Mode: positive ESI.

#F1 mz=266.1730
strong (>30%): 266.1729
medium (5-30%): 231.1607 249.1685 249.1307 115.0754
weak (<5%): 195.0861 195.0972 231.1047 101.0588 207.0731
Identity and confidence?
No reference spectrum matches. No confident formula. Retention 0.4 min.

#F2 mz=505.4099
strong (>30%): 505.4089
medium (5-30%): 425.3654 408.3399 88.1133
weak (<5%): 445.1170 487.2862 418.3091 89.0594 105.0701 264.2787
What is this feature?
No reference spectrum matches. No confident formula. Fragments with one fitting formula: 105.0701 C8H9+, 89.0594 C4H9O2+. Retention 0.9 min.

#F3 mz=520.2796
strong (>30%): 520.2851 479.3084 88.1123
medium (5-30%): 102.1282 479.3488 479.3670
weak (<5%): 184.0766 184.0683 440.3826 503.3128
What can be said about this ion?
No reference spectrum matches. No confident formula. Fragments with one fitting formula: 102.1282 C6H16N+, 88.1123 C5H14N+. Retention 0.9 min.

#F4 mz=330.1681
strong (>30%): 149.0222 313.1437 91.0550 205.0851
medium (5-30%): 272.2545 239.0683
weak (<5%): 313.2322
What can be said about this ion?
The ion is C19H24NO4+. (p = 1.00). Retention 1.1 min.
Peak assignments: 313.1437 C19H21O4+ (NH3 lost); 205.0851 C12H13O3+; 91.0550 C7H7+

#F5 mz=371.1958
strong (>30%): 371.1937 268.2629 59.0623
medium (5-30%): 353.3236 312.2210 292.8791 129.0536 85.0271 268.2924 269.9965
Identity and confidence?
The ion is C21H27N2O4+. Another ion of the same compound would help confirm this. Retention 1.1 min.

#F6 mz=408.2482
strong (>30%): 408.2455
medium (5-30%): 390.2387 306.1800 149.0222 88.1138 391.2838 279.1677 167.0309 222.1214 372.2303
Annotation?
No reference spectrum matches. Formula candidates: C21H34N3O5+ (score 0.49, explains 52%). Losses from the precursor: H2O to 390.2387. Retention 1.1 min.

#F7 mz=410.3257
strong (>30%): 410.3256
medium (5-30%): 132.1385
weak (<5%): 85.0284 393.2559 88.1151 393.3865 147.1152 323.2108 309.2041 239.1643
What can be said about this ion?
Ion formula probably C24H44NO4+. (p = 0.71). Retention 1.1 min.
Peak assignments: 410.3256 C24H44NO4+ precursor; 309.2041 C18H29O4+; 239.1643 C14H23O3+; 132.1385 C7H18NO+; 85.0284 C4H5O2+

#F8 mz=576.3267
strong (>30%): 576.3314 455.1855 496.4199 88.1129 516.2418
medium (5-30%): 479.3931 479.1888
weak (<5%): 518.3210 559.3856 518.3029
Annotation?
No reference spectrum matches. No confident formula. Fragments with one fitting formula: 88.1129 C5H14N+. Retention 1.4 min.

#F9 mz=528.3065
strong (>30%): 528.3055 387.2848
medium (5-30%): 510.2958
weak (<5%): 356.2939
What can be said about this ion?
Ion formula probably C27H47NO7P+. This scan alone may not settle the call. Retention 1.5 min.

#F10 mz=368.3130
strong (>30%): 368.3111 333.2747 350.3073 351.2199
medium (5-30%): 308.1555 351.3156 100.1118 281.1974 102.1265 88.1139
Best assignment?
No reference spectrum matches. No confident formula. Fragments with one fitting formula: 100.1118 C6H14N+. Retention 1.6 min.

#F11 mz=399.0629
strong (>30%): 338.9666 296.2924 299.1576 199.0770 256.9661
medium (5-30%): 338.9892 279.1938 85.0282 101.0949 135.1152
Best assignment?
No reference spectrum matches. No confident formula. Fragments with one fitting formula: 85.0282 C4H5O2+. Retention 1.6 min.

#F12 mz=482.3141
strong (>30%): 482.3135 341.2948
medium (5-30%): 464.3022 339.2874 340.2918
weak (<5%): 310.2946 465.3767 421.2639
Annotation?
Ion formula probably C23H47NO7P+. Likely class: Glycerophospholipids. What was isolated is the M+2 isotope of that ion. (p = 0.88). Retention 1.8 min.

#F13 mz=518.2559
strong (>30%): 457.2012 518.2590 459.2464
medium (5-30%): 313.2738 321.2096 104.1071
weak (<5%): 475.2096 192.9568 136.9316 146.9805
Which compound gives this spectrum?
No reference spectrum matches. Formula candidates: C28H40NO6S+ (score 0.13, explains 70%). Fragments with one fitting formula: 104.1071 C5H14NO+. Retention 1.8 min.

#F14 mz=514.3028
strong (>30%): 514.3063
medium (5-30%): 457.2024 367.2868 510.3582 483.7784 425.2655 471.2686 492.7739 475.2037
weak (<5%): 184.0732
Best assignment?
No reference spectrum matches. No confident formula. Retention 1.9 min.

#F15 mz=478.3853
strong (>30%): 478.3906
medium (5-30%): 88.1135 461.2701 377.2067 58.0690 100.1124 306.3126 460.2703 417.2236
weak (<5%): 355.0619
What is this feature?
Ion formula probably C29H52NO4+. This scan alone may not settle the call. Retention 2.1 min.

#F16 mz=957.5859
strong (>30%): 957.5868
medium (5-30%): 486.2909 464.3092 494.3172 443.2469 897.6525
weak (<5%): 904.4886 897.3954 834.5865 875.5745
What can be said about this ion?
A weak lead: LPE 17:0, C22H46NO7P, [2M+Na]+. Another ion of the same compound would help confirm this. (p = 0.65). Retention 2.2 min.

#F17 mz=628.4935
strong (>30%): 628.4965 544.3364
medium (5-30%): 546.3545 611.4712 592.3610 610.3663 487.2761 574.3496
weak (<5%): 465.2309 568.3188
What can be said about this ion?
Ion formula probably C32H70NO10+. This scan alone may not settle the call. Retention 2.4 min.

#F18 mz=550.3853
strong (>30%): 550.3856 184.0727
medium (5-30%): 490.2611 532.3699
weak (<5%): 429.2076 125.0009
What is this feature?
Likely the lipid LPC 20:1 (C28H56NO7P, [M+H]+). This scan alone may not settle the call. (p = 0.72). Retention 2.4 min.
Peak assignments: 550.3856 C28H57NO7P+ precursor; 184.0727 C5H15NO4P+

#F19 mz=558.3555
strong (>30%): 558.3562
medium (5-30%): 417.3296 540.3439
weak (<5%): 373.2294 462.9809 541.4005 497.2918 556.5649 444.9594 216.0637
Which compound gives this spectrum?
Likely formula C29H52NO7P ([M+H]+, ion C29H53NO7P+). Likely class: Glycerophospholipids. This scan alone may not settle the call. (p = 0.92). Retention 2.6 min.
Peak assignments: 558.3562 C29H53NO7P+ precursor; 540.3439 C29H51NO6P+ (H2O lost); 216.0637 C5H15NO6P+

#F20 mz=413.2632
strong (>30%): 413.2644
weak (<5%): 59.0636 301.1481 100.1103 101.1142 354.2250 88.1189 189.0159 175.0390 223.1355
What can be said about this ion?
Ion formula probably C24H38NaO4+. Retention 2.6 min.

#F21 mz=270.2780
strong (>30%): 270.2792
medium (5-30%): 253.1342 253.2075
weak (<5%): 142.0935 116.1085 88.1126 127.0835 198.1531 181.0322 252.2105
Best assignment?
Ion formula probably C17H36NO+. The call may need more than this one scan. Retention 2.7 min.

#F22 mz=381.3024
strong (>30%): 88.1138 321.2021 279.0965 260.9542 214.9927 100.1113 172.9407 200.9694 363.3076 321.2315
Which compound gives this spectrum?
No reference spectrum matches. No confident formula. Fragments with one fitting formula: 100.1113 C6H14N+. Retention 2.8 min.

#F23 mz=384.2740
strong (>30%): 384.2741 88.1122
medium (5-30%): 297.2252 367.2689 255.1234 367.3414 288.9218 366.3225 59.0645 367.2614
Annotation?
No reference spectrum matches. No confident formula. Fragments with one fitting formula: 88.1122 C5H14N+. Retention 2.8 min.

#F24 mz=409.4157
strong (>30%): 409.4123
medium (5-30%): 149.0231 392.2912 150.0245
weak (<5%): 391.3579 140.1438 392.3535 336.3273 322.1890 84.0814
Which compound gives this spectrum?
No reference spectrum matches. No confident formula. Fragments with one fitting formula: 140.1438 C9H18N+, 84.0814 C5H10N+. Often a marker: 84.0814 (lysine or pipecolate immonium); isomers are possible. Retention 2.8 min.

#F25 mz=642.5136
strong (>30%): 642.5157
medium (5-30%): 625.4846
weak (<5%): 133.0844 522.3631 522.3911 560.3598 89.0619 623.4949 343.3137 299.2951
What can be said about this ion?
[M+NH4]+ of C33H68O10; a weak lead is CCCCCCCCCCCCCCCOCCOCCOCCOCCOCCOCCOCCOCCOCCO or something close to it. This scan alone may not settle the call. (p = 0.56). Retention 2.8 min.
Peak assignments: 642.5157 C33H72NO10+ precursor; 625.4846 C33H69O10+ (NH3 lost); 299.2951 C19H39O2+
Candidates for C33H68O10 [M+NH4]+, with the chance of each: CCCCCCCCCCCCCCCOCCOCCOCCOCCOCCOCCOCCOCCOCCO 0.56; other 0.44

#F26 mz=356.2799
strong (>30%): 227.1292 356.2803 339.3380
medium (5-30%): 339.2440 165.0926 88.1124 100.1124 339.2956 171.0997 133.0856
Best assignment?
Ion formula probably C20H38NO4+. Retention 3.1 min.

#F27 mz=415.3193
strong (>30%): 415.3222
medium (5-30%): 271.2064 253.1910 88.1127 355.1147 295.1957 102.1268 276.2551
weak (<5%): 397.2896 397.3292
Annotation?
[M+H]+ of C27H42O3; a weak lead is diosgenin, CC1CCC2(OC1)OC1CC3C4CC=C5CC(O)CCC5(C)C4CCC3(C)C1C2C or something close to it. Retention 3.1 min.

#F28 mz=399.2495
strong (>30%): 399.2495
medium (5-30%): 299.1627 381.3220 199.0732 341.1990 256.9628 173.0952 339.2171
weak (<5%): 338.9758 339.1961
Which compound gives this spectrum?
[M+H]+ of C18H39O7P; a weak lead is Tri(butoxyethyl)phosphate, CCCCOCCOP(=O)(OCCOCCCC)OCCOCCCC or something close to it. Likely class: Organic phosphoric acids and derivatives. (p = 0.58). Retention 3.1 min.
Peak assignments: 399.2495 C18H40O7P+ precursor; 299.1627 C12H28O6P+; 199.0732 C6H16O5P+; 173.0952 C12H13O+
Candidates for C18H39O7P [M+H]+, with the chance of each: Tri(butoxyethyl)phosphate, CCCCOCCOP(=O)(OCCOCCCC)OCCOCCCC 0.43; tris[1-(2-methylpropoxy)ethyl] phosphate, CC(C)COC(C)OP(=O)(OC(C)OCC(C)C)OC(C)OCC(C)C 0.05; other 0.52

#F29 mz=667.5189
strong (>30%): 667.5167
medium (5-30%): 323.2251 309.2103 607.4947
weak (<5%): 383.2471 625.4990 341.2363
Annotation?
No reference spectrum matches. Formula candidates: C45H67N2O2+ (score 0.30, explains 97%). Retention 3.2 min.

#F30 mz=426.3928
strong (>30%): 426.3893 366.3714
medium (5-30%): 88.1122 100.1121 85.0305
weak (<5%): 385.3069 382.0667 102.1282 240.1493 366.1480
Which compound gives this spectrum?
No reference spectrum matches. Formula candidates: C26H52NO3+ (score 0.82, explains 49%). If right, neutral C26H51NO3, [M+H]+. If C26H52NO3+: fragments: 366.3714 C24H48NO+, 102.1282 C6H16N+, 100.1121 C6H14N+, 88.1122 C5H14N+. Losses from the precursor: C2H4O2 to 366.3714. Retention 3.3 min.

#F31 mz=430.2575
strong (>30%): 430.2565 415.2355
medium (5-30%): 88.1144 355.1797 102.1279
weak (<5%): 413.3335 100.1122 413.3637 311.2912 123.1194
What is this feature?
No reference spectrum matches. Formula candidates: C25H36NO5+ (score 0.34, explains 45%). Fragments with one fitting formula: 102.1279 C6H16N+. Retention 3.4 min.

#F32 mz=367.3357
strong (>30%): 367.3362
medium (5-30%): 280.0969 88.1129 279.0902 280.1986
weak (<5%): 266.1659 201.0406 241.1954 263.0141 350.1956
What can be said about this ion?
Ion formula probably C27H43+. This scan alone may not settle the call. Retention 3.8 min.

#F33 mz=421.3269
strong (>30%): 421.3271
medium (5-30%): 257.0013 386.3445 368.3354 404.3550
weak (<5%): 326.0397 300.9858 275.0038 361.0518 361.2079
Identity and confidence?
Ion formula probably C24H46NaO4+. Another ion of the same compound would help confirm this. Retention 3.9 min.

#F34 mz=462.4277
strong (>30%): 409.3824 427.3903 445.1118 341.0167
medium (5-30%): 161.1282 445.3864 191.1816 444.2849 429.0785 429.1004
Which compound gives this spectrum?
Ion formula probably C30H56NO2+. Retention 3.9 min.

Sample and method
Species: Mus musculus
Genotype: db/m
Material: sciatic nerve
Enos background: +/+
Health: control
Data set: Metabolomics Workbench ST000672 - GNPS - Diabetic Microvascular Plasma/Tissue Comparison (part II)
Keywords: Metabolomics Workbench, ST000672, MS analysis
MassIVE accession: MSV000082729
